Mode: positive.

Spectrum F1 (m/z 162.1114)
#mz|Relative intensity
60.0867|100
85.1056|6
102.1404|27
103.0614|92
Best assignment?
Tentative composition C7H16NO3+. A better scan would help confirm this. Much of the strong signal is not assigned to this ion. tR 2.1 min.

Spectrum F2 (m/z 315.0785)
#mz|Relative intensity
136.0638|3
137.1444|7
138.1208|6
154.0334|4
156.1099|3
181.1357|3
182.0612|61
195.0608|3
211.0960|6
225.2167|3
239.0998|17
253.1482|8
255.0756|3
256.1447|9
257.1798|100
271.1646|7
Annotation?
Tentative composition C10H16N2NaO8+. A better scan would help confirm this. Much of the strong signal is not assigned to this ion. tR 2.2 min.

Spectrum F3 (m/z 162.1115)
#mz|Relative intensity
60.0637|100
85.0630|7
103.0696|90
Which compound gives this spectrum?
Tentative composition C7H16NO3+. Much of the strong signal is not assigned to this ion. tR 2.2 min.

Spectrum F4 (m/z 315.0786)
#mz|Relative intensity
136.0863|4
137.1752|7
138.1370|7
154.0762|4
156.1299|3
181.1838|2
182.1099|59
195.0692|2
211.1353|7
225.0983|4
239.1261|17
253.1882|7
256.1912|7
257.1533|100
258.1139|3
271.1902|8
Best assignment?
Tentative composition C10H16N2NaO8+. A better scan would help confirm this. Much of the strong signal is not assigned to this ion. tR 2.2 min.

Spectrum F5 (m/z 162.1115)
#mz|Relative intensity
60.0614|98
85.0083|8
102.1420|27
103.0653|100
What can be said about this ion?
Tentative composition C7H16NO3+. A better scan would help confirm this. Much of the strong signal is not assigned to this ion. tR 2.2 min.

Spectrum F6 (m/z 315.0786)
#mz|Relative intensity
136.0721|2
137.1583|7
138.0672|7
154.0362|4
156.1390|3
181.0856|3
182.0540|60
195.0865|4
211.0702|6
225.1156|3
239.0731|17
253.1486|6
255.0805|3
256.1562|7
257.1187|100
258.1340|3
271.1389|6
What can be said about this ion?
Tentative composition C10H16N2NaO8+. A better scan would help confirm this. Much of the strong signal is not assigned to this ion. tR 2.2 min.

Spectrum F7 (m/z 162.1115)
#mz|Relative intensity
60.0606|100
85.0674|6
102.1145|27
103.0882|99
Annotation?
Tentative composition C7H16NO3+. A better scan would help confirm this. Much of the strong signal is not assigned to this ion. tR 2.2 min.

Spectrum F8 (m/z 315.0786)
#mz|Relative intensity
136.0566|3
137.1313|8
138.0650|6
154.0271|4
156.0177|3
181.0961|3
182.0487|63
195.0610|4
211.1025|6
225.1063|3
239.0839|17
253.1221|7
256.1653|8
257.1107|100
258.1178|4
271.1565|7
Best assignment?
Tentative composition C10H16N2NaO8+. A better scan would help confirm this. Much of the strong signal is not assigned to this ion. tR 2.2 min.

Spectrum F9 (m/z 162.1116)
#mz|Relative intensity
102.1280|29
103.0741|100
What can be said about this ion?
Tentative composition C7H16NO3+. A better scan would help confirm this. tR 2.2 min.
Assigned peaks: 103.0741 C5H11O2+ (C2H5NO lost)

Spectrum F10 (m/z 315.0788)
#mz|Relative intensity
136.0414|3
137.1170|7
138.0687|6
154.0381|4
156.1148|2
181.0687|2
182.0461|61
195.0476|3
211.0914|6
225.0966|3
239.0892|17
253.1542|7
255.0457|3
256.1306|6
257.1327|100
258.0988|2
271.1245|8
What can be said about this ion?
Tentative composition C10H16N2NaO8+. A better scan would help confirm this. Much of the strong signal is not assigned to this ion. tR 2.2 min.

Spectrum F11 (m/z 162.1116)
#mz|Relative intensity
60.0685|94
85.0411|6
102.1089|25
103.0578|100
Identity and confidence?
Tentative composition C7H16NO3+. A better scan would help confirm this. Much of the strong signal is not assigned to this ion. tR 2.2 min.

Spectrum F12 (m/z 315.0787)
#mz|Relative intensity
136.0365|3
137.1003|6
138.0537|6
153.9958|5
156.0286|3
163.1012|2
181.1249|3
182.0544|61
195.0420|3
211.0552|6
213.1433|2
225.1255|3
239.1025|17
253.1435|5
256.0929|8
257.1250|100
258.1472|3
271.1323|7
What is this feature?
Tentative composition C10H16N2NaO8+. A better scan would help confirm this. Much of the strong signal is not assigned to this ion. tR 2.2 min.

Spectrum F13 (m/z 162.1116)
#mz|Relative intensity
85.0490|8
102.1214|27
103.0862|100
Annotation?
Tentative composition C7H16NO3+. A better scan would help confirm this. Much of the strong signal is not assigned to this ion. tR 2.2 min.

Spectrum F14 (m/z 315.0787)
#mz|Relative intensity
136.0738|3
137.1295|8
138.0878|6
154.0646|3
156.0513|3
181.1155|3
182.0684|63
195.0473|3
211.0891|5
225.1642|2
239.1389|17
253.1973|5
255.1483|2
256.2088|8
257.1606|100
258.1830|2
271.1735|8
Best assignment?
Tentative composition C10H16N2NaO8+. A better scan would help confirm this. Much of the strong signal is not assigned to this ion. tR 2.2 min.

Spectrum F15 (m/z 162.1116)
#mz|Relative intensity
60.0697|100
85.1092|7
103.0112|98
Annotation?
Tentative composition C7H16NO3+. Much of the strong signal is not assigned to this ion. tR 2.2 min.

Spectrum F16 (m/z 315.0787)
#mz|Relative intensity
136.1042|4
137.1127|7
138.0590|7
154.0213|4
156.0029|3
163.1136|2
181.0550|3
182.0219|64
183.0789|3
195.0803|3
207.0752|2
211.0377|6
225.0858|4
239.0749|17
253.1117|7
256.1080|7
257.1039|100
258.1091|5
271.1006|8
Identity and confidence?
Composition C10H16N2NaO8+; not identified further. A better scan would help confirm this. Much of the strong signal is not assigned to this ion. tR 2.2 min.

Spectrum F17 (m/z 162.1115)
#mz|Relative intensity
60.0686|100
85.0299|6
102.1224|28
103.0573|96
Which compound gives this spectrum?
Tentative composition C7H16NO3+. A better scan would help confirm this. Much of the strong signal is not assigned to this ion. tR 2.3 min.

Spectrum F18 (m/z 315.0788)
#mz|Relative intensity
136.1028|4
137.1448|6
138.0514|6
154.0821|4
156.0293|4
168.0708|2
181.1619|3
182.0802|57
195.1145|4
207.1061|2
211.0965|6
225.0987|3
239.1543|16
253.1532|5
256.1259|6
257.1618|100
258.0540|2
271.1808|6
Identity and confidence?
Tentative composition C10H16N2NaO8+. A better scan would help confirm this. Much of the strong signal is not assigned to this ion. tR 2.3 min.

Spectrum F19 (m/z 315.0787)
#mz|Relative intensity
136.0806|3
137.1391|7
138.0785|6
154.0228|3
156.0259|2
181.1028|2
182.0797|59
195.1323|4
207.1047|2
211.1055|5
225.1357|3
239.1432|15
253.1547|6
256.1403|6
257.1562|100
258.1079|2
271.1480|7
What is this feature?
Tentative composition C10H16N2NaO8+. A better scan would help confirm this. Much of the strong signal is not assigned to this ion. tR 2.3 min.

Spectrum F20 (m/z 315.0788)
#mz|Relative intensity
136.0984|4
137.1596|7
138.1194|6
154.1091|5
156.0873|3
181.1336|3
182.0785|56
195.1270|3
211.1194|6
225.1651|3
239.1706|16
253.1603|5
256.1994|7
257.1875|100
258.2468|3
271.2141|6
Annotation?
Tentative composition C10H16N2NaO8+. A better scan would help confirm this. Much of the strong signal is not assigned to this ion. tR 2.3 min.

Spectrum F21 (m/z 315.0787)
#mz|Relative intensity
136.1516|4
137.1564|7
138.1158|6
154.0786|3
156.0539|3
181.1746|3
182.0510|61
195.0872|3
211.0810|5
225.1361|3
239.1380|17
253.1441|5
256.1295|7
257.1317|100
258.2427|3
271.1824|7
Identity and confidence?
Composition C10H16N2NaO8+; not identified further. A better scan would help confirm this. Much of the strong signal is not assigned to this ion. tR 2.3 min.

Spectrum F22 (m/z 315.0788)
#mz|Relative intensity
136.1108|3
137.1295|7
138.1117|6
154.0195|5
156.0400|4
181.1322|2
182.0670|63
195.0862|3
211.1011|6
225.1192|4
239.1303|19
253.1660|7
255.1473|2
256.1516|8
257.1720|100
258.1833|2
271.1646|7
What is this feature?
Tentative composition C10H16N2NaO8+. A better scan would help confirm this. Much of the strong signal is not assigned to this ion. tR 2.3 min.

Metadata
Species: Homo sapiens
Acquired on: LTQ Orbitrap Velos (Thermo Scientific)
Preparation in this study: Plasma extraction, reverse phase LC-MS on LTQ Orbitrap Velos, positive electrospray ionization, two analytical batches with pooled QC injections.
Material: maternal plasma
Data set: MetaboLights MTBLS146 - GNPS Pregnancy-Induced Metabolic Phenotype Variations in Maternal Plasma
Tags: Homo sapiens
